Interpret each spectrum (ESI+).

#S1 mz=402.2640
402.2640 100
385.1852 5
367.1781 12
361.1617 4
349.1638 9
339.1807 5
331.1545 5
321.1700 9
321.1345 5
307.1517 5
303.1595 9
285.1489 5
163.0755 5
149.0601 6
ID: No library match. Formula: undetermined. Observed at 6.4 min.

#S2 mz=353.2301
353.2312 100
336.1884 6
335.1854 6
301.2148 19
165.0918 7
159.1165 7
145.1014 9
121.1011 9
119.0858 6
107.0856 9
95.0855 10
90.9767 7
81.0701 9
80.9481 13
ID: C18H34NaO5+; most likely C18H34O5 as [M+Na]+. No structure assigned. This ion alone may not settle the call. Observed at 8.2 min.
Peaks:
- 353.2312 C18H34NaO5+ precursor
- 165.0918 C10H13O2+
- 159.1165 C12H15+
- 145.1014 C11H13+
- 121.1011 C9H13+
- 119.0858 C9H11+
- 107.0856 C8H11+
- 95.0855 C7H11+
- 81.0701 C6H9+

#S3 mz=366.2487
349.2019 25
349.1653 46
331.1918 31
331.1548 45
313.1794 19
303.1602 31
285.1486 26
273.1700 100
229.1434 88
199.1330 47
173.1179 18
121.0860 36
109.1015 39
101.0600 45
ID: Tentative composition C17H36NO7+. The call may need more than this one scan. Much of the strong signal is not assigned to this ion. Observed at 7.6 min.

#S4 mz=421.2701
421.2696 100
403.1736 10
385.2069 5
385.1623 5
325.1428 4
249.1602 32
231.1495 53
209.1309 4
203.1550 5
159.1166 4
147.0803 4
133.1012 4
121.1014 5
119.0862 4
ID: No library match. Candidate ion formulas, none certain: C23H37N2O5+ 0.53. The first would be C23H36N2O5 as [M+H]+. Assuming C23H37N2O5+: main product ions: 249.1602 C14H21N2O2+, 231.1495 C14H19N2O+, 203.1550 C13H19N2+, 159.1166 C12H15+, 147.0803 C10H11O+, 133.1012 C10H13+, 121.1014 C9H13+, 119.0862 C9H11+. Observed at 6.6 min.

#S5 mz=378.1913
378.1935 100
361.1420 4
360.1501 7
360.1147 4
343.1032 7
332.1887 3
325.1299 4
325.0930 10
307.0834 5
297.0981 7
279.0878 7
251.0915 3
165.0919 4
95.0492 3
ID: Tentative composition C20H28NO6+. Observed at 2.8 min.

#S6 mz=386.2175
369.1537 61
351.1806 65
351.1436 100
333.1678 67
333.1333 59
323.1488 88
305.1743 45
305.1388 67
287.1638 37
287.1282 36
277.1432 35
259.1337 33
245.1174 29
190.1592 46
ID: The ion is C19H32NO7+. Observed at 6.2 min.
Peaks:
- 351.1806 C19H27O6+ loss of H2O + NH3
- 323.1488 C17H23O6+ loss of C2H9NO
- 305.1743 C18H25O4+ loss of CH7NO3
- 305.1388 C17H21O5+ loss of C2H11NO2
- 287.1638 C18H23O3+ loss of CH9NO4
- 287.1282 C17H19O4+ loss of C2H13NO3
- 277.1432 C16H21O4+
- 259.1337 C16H19O3+
- 190.1592 C13H20N+

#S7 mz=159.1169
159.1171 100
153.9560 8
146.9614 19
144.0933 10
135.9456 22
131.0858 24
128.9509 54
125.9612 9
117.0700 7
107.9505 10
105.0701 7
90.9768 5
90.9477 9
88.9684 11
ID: Tentative composition C12H15+. Observed at 7.4 min.

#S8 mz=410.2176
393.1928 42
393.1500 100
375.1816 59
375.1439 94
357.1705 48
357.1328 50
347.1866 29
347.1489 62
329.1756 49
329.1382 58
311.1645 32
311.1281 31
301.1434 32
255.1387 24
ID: C21H32NO7+; most likely C21H28O7 as [M+NH4]+. No structure assigned. Observed at 5.8 min.
Peaks:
- 375.1816 C21H27O6+ loss of H2O + NH3
- 357.1705 C21H25O5+ loss of 2 H2O + NH3
- 347.1866 C20H27O5+ loss of CH5NO2
- 347.1489 C19H23O6+ loss of C2H9NO
- 329.1756 C20H25O4+ loss of CH7NO3
- 329.1382 C19H21O5+ loss of C2H11NO2
- 311.1645 C20H23O3+ loss of CH9NO4
- 311.1281 C19H19O4+ loss of C2H13NO3
- 301.1434 C18H21O4+

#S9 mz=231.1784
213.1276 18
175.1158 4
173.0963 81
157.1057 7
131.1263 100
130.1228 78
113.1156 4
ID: The ion is C12H24NO3+. The selected precursor is its M+1 isotope peak. Observed at 8.0 min.

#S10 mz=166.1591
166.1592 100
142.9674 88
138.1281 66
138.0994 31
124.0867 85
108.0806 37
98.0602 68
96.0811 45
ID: The ion is C11H20N+. This ion alone may not settle the call. Observed at 6.7 min.

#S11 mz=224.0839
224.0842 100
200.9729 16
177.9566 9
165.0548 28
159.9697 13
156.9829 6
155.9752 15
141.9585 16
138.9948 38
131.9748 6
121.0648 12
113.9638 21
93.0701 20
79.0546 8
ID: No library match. Formula: undetermined. Low-mass fragments fit 121.0648 C8H9O+, 93.0701 C7H9+, 79.0546 C6H7+. Observed at 8.7 min.

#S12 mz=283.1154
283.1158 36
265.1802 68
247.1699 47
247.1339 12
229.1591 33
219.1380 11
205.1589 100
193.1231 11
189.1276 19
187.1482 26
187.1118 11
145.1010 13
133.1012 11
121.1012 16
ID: Tentative composition C12H20NaO6+. This ion alone may not settle the call. Much of the strong signal is not assigned to this ion. Observed at 6.4 min.

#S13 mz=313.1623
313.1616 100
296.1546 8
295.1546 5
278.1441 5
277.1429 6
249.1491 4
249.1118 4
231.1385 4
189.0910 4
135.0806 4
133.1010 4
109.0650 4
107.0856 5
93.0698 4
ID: C14H26NaO6+; most likely C14H26O6 as [M+Na]+. No structure assigned. Likely class: Fatty Acyls. This ion alone may not settle the call. Observed at 5.6 min.
Peaks:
- 313.1616 C14H26NaO6+ precursor
- 189.0910 C12H13O2+
- 135.0806 C9H11O+
- 133.1010 C10H13+
- 109.0650 C7H9O+
- 107.0856 C8H11+
- 93.0698 C7H9+

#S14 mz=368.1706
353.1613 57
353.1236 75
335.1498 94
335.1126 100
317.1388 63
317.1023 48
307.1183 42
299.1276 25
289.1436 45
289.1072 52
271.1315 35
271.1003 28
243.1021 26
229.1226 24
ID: Tentative composition C18H26NO7+. Observed at 4.3 min.

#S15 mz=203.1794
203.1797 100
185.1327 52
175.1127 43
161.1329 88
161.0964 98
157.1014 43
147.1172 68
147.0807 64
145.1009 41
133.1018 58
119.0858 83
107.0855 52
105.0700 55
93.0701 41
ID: The ion is C15H23+. Observed at 10.0 min.
Peaks:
- 203.1797 C15H23+ precursor
- 161.1329 C12H17+ loss of C3H6
- 147.1172 C11H15+ loss of C4H8
- 145.1009 C11H13+ loss of C4H10
- 133.1018 C10H13+ loss of C5H10
- 119.0858 C9H11+ loss of C6H12
- 107.0855 C8H11+ loss of C7H12
- 105.0700 C8H9+ loss of C7H14
- 93.0701 C7H9+

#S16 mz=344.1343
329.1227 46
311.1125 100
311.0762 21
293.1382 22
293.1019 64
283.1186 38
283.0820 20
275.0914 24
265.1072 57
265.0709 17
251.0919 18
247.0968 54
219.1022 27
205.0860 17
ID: Tentative composition C15H22NO8+. Observed at 3.1 min.
Peaks:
- 283.1186 C14H19O6+ loss of CH3NO2
- 283.0820 C13H15O7+ loss of C2H7NO
- 265.1072 C14H17O5+ loss of CH5NO3
- 265.0709 C13H13O6+ loss of C2H9NO2
- 251.0919 C13H15O5+ loss of C2H7NO3
- 247.0968 C14H15O4+ loss of CH7NO4
- 219.1022 C13H15O3+
- 205.0860 C12H13O3+

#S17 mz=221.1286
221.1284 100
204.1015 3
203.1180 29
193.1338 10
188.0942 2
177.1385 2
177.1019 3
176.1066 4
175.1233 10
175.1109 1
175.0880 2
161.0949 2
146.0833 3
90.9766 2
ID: C12H17N2O2+; most likely C12H16N2O2 as [M+H]+. No structure assigned. Observed at 2.4 min.
Peaks:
- 221.1284 C12H17N2O2+ precursor
- 204.1015 C12H14NO2+ loss of NH3
- 203.1180 C12H15N2O+ loss of H2O
- 193.1338 C11H17N2O+ loss of CO
- 177.1385 C11H17N2+ loss of CO2
- 177.1019 C10H13N2O+ loss of C2H4O
- 176.1066 C11H14NO+ loss of CH3NO
- 175.1233 C11H15N2+ loss of CH2O2
- 146.0833 C9H10N2+•

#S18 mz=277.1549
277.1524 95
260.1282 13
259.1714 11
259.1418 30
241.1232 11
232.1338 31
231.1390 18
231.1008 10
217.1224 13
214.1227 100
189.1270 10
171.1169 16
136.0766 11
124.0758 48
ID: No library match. Candidate ion formulas, none certain: C15H21N2O3+ 0.93. The first would be C15H20N2O3 as [M+H]+. Assuming C15H21N2O3+: fragments: 260.1282 C15H18NO3+, 232.1338 C14H18NO2+, 217.1224 C14H17O2+, 214.1227 C14H16NO+, 189.1270 C13H17O+, 171.1169 C13H15+, 136.0766 C8H10NO+, 124.0758 C7H10NO+. Neutral losses: NH3 to 260.1282, CH3NO to 232.1338. Observed at 5.8 min.

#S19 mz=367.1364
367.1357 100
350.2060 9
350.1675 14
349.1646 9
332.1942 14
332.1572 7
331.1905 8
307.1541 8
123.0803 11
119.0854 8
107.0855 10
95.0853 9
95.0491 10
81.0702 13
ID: Tentative composition C16H24NaO8+. Observed at 7.7 min.
Peaks:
- 367.1357 C16H24NaO8+ precursor
- 123.0803 C8H11O+
- 119.0854 C9H11+
- 107.0855 C8H11+
- 95.0853 C7H11+
- 95.0491 C6H7O+
- 81.0702 C6H9+

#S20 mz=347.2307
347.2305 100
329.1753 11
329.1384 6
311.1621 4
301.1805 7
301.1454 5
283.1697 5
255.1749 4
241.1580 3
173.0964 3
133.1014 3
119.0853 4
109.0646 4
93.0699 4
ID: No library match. Formula: undetermined. Low-mass fragments fit 133.1014 C10H13+, 119.0853 C9H11+, 109.0646 C7H9O+, 93.0699 C7H9+. Observed at 7.0 min.

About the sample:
Source given for the study: environmental samples
Mass spectrometer: Q Exactive
Material: reef water dissolved organic matter
Setting: coral reef
Data set: Moorea2021 Diel PearlJam Recharge
